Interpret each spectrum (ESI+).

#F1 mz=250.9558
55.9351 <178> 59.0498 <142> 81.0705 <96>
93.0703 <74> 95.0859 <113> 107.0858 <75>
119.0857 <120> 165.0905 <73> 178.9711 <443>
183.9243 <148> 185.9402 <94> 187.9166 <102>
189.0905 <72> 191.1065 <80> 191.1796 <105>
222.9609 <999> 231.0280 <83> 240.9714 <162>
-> Precursor loses CO to 222.9609. It comes off at 2.2 min.

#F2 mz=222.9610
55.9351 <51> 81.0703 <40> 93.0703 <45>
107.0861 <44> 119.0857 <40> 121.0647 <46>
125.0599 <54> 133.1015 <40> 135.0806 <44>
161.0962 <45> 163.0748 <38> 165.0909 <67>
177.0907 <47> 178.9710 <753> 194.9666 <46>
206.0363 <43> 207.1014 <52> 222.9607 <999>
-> Precursor loses CO2 to 178.9710. It comes off at 2.2 min.

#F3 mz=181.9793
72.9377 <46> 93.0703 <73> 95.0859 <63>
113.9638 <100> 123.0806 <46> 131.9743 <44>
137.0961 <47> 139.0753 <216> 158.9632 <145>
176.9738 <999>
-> Likely inorganic or metal-containing ion. This scan alone may not settle the call. It comes off at 2.2 min.

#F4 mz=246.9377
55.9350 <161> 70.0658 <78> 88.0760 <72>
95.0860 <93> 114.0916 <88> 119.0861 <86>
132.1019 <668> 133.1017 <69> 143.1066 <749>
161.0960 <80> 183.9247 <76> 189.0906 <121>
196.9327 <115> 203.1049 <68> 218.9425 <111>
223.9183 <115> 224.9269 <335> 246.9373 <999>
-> Precursor loses CO to 218.9425. It comes off at 2.2 min.

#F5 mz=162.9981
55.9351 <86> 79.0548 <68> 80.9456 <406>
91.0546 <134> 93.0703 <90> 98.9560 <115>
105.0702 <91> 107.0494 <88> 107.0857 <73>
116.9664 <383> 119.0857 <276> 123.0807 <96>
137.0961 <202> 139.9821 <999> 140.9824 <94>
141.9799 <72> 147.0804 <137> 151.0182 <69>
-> Likely inorganic or metal-containing ion. This scan alone may not settle the call. It comes off at 2.3 min.

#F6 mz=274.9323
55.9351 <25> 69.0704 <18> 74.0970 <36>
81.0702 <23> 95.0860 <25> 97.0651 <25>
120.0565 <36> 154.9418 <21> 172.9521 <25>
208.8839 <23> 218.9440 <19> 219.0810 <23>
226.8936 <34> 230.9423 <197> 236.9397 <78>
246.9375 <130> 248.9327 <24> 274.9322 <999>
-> Likely inorganic or metal-containing ion. It comes off at 2.3 min.

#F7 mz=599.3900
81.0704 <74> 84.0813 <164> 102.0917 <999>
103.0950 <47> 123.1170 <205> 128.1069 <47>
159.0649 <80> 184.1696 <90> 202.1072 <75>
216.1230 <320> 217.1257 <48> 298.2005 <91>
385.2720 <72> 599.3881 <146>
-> By mass alone: 123.1170 C9H15+, 102.0917 C5H12NO+, 84.0813 C5H10N+, 81.0704 C6H9+. It comes off at 2.3 min.

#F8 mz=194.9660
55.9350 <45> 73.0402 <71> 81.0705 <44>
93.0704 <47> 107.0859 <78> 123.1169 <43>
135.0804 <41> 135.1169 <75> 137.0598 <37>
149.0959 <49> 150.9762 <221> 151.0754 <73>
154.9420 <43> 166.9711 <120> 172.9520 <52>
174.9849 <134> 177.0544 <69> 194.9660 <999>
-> Precursor loses CO to 166.9711, CO2 to 150.9762. It comes off at 2.3 min.

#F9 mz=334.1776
80.0268 <40>(C2H7ClN+) 81.0704 <103>(C6H9+) 115.0392 <60>(C5H7O3+)
120.0576 <999>(C5H11ClN+) 121.0611 <57> 122.0546 <344>
123.1169 <234>(C9H15+)
-> Likely formula C16H28ClNO4 ([M+H]+, ion C16H29ClNO4+). This scan alone may not settle the call. It comes off at 2.3 min.
Candidates for C16H28ClNO4 [M+H]+, with the chance of each: 10% CC1(C)CC(OC(=O)CCCC(=O)O)CC(C)(C)N1CCCl (in silico); 90% not listed

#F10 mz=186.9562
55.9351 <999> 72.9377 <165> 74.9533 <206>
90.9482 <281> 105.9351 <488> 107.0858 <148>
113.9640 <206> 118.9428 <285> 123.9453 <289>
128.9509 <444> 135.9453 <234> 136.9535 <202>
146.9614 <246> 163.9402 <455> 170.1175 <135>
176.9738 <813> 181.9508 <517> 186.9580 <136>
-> Likely inorganic or metal-containing ion. It comes off at 2.3 min.

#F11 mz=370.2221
57.0706 <78>(C4H9+) 73.0474 <51> 73.0654 <115>(C4H9O+)
74.0970 <999>(C4H12N+) 89.0602 <151>(C4H9O2+) 91.0582 <49>
117.0912 <100>(C6H13O2+) 133.0859 <54> 285.0095 <41>
-> Tentative composition C19H32NO6+. Another ion of the same compound would help confirm this. It comes off at 2.3 min.

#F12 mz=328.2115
57.0706 <109>(C4H9+) 73.0654 <161>(C4H9O+) 74.0970 <999>
75.1002 <51> 83.0498 <42>(C5H7O+) 89.0602 <186>
102.0918 <84> 117.0912 <123>(C6H13O2+) 133.0857 <53>
187.1115 <75> 303.0241 <69>
-> Tentative composition C17H30NO5+. It comes off at 2.3 min.

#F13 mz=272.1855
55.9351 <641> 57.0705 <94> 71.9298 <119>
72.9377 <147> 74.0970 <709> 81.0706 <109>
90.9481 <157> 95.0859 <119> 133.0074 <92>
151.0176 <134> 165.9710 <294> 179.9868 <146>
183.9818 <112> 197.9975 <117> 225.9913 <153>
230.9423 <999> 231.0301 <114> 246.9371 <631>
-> Ion formula C14H26NO4+; adduct and structure open. Some main peaks are unassigned, so the spectrum may be mixed. It comes off at 2.3 min.

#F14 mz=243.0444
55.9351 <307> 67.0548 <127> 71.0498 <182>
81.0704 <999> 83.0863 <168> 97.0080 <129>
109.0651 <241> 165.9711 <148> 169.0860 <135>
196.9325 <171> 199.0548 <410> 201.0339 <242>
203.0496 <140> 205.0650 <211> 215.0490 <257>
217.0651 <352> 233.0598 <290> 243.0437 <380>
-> Precursor loses CO to 215.0490, C2H2O to 201.0339, CO2 to 199.0548. By mass alone: 109.0651 C7H9O+, 81.0704 C6H9+, 67.0548 C5H7+. It comes off at 2.3 min.

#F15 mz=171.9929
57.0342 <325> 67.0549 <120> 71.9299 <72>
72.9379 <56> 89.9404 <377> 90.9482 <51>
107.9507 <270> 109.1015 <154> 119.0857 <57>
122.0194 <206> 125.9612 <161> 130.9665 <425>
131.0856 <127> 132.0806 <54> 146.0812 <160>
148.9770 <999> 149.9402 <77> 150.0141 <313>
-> Probably not a sample metabolite as such: iron adduct ion, FeC4H8N2O2+. It comes off at 2.4 min.

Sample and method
Source given for the study: environmental samples
Acquired on: Q Exactive HF
Preparation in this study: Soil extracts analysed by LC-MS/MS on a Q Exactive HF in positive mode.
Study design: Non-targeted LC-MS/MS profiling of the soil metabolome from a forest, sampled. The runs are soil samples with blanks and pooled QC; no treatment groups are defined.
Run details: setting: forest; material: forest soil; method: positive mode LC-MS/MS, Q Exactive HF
Dataset: Tuebingen Forest Soil Meta-Metabolome
